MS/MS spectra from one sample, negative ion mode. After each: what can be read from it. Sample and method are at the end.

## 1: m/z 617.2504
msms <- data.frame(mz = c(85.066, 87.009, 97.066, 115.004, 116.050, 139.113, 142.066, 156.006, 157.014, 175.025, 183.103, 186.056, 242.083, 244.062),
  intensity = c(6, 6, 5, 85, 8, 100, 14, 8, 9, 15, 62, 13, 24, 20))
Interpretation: By mass alone: 157.014 C6H5O5-, 142.066 C10H8N-, 139.113 C9H15O-, 116.050 C8H6N-, 115.004 C4H3O4-, 87.009 C3H3O3-, 85.066 C5H9O-. Ranked ion formulas (unconfirmed): C34H37N2O9- (91% of fragment height). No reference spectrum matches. CE 27.5.

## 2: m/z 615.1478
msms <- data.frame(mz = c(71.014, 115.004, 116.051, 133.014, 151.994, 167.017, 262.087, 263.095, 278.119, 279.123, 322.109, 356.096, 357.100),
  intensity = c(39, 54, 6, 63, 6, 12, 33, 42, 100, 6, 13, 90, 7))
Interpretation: By mass alone: 116.051 C8H6N-, 115.004 C4H3O4-, 71.014 C3H3O2-. No confident formula. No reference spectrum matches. CE 27.5.

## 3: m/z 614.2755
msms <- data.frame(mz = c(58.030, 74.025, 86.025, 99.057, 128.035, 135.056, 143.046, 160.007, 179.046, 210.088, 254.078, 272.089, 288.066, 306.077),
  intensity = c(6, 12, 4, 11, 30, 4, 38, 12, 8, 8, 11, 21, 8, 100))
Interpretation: C28H44N3O10S-; most likely C28H45N3O10S as [M-H]-. No structure assigned. Class: Carboxylic acids and derivatives. CE 27.5.
Peaks:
  58.030 = C2H4NO-
  74.025 = C2H4NO2-
  86.025 = C3H4NO2-
  99.057 = C4H7N2O-
  128.035 = C5H6NO3-
  135.056 = C7H7N2O-
  143.046 = C5H7N2O3-
  160.007 = C5H6NO3S-
  179.046 = C8H7N2O3-
  210.088 = C9H12N3O3-
  254.078 = C10H12N3O5-
  272.089 = C10H14N3O6-
  306.077 = C10H16N3O6S-

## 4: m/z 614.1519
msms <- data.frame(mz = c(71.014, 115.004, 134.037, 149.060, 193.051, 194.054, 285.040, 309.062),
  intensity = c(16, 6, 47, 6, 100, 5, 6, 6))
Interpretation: By mass alone: 115.004 C4H3O4-, 71.014 C3H3O2-. No confident formula. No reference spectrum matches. CE 27.5.

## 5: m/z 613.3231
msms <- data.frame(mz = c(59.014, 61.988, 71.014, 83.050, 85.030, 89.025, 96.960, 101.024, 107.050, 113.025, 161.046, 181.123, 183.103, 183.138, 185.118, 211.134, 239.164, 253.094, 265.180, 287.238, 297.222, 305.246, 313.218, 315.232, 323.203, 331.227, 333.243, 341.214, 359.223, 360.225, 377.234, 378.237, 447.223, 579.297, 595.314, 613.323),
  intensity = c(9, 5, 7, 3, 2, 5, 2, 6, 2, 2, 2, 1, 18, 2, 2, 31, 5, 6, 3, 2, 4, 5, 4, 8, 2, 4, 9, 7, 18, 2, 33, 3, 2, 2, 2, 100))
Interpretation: Tentative composition C31H49O12-. CE 27.5.
Peaks:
  59.014 = C2H3O2-
  71.014 = C3H3O2-
  83.050 = C5H7O-
  85.030 = C4H5O2-
  89.025 = C3H5O3-
  101.024 = C4H5O3-
  107.050 = C7H7O-
  113.025 = C5H5O3-
  161.046 = C6H9O5-
  181.123 = C11H17O2-
  183.103 = C10H15O3-
  211.134 = C12H19O3-
  253.094 = C9H17O8-
  287.238 = C20H31O-
  313.218 = C21H29O2-
  323.203 = C22H27O2-
  341.214 = C22H29O3-
  377.234 = C22H33O5-
  595.314 = C31H47O11- (H2O lost)
  613.323 = C31H49O12- (precursor)

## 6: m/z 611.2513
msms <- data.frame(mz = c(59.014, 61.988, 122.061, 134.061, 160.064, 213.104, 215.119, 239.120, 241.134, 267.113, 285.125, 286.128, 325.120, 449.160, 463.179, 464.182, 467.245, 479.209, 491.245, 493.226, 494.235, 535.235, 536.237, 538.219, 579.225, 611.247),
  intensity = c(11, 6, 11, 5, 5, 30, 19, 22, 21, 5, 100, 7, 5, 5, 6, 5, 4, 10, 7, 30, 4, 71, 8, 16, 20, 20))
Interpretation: By mass alone: 122.061 C7H8NO-, 59.014 C2H3O2-. No confident formula. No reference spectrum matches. CE 27.5.

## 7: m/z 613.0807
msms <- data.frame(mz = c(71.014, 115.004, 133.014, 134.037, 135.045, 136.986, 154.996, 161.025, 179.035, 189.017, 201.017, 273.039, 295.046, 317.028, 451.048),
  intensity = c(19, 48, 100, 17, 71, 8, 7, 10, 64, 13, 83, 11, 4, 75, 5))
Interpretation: By mass alone: 115.004 C4H3O4-, 71.014 C3H3O2-. No confident formula. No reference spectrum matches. CE 27.5.

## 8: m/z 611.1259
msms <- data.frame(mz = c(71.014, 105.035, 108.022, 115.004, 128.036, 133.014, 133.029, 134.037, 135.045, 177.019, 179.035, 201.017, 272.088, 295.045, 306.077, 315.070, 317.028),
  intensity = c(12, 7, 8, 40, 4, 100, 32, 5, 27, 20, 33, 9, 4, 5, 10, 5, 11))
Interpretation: Tentative composition C26H27O17-. CE 27.5.
Peaks:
  71.014 = C3H3O2-
  105.035 = C7H5O-
  115.004 = C4H3O4-
  133.014 = C4H5O5-
  133.029 = C8H5O2-
  135.045 = C8H7O2-
  177.019 = C9H5O4-
  179.035 = C9H7O4-

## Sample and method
Species named by the depositors: Raphanus sativus
Acquired on: Q Exactive
Study: Reference metabolome of Raphanus sativus, several tissues, redundant spectra removed
